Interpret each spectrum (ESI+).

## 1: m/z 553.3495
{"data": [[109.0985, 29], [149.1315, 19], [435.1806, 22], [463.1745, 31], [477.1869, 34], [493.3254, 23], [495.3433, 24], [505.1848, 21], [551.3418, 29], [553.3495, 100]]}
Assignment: Best ion formula, uncertain: C32H50NaO6+. tR 7.0 min.

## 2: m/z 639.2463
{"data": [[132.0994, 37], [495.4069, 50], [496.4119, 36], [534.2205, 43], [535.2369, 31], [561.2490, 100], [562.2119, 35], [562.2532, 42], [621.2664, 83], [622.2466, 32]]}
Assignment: Best ion formula, uncertain: C35H35N4O8+. This scan alone may not settle the call. tR 7.2 min.

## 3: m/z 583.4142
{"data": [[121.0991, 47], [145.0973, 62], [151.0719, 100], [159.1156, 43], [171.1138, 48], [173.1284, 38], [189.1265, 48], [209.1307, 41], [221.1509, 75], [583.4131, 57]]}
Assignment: Best ion formula, uncertain: C40H55O3+. Another ion of the same compound would help confirm this. Some main peaks are unassigned, so the spectrum may be mixed. tR 7.3 min.

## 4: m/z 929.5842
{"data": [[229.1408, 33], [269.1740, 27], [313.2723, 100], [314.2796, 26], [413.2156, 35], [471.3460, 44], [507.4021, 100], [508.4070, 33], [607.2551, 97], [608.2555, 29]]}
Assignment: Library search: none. Formula: undetermined. tR 7.5 min.

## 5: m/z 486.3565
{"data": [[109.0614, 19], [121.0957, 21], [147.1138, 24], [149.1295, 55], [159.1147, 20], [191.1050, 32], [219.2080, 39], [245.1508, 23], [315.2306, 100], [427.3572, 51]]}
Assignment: Best ion formula, uncertain: C30H48NO4+. Some main peaks are unassigned, so the spectrum may be mixed. tR 7.8 min.

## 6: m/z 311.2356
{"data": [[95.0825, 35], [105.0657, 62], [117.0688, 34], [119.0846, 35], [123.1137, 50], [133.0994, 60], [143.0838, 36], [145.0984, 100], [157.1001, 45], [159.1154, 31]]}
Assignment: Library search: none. Formula: undetermined. Low-mass fragments fit 119.0846 C9H11+, 105.0657 C3H9N2O2+. tR 7.9 min.

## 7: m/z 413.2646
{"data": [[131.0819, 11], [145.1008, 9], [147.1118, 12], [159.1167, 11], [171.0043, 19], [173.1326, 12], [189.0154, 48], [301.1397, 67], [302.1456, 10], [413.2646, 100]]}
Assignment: Tentatively Diisooctyl phthalate, CC(C)CCCCCOC(=O)c1ccccc1C(=O)OCCCCCC(C)C or a related isomer (C24H38O4, [M+Na]+). Class: Benzene and substituted derivatives. tR 8.4 min.
Peak formulas, by exact mass: 413.2646 = precursor | 301.1397 = C16H22NaO4+ | 189.0154 = C8H6NaO4+ | 173.1326 = C13H17+ | 159.1167 = C12H15+ | 145.1008 = C11H13+
Candidates for C24H38O4 [M+Na]+, with the chance of each: Dioctyl Phthalate, CCCCCCCCOC(=O)c1ccccc1C(=O)OCCCCCCCC 0.30 | Diisooctyl phthalate, CC(C)CCCCCOC(=O)c1ccccc1C(=O)OCCCCCC(C)C 0.25 | other 0.45

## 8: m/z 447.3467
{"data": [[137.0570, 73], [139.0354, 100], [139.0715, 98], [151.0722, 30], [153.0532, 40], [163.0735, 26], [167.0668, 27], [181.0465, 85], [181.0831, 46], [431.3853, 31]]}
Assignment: Best ion formula, uncertain: C28H47O4+. This scan alone may not settle the call. Some main peaks are unassigned, so the spectrum may be mixed. tR 8.9 min.

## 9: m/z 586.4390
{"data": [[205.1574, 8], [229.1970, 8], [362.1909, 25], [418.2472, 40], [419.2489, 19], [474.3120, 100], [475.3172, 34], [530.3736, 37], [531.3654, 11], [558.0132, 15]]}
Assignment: Best ion formula, uncertain: C36H61NO3P+. This scan alone may not settle the call. tR 9.7 min.

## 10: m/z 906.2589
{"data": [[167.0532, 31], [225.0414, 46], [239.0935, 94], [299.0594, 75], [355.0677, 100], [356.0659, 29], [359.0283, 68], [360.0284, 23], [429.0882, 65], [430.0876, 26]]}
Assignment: Reads as siloxane background ion. tR 10.5 min.

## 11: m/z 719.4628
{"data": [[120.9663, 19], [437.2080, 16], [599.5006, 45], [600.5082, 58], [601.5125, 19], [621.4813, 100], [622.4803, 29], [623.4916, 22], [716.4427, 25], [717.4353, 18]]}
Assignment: Best ion formula, uncertain: C39H69NaO8P+. tR 12.1 min.

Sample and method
Species: Atta texana
Acquired on: maXis
Material: fungus garden
Setting: fungus garden layer A
Method: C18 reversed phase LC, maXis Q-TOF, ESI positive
Extract: dichloromethane-methanol (2:1)
Dataset: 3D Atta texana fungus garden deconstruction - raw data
Keywords: Atta texana, Fungus-growing Atta texana
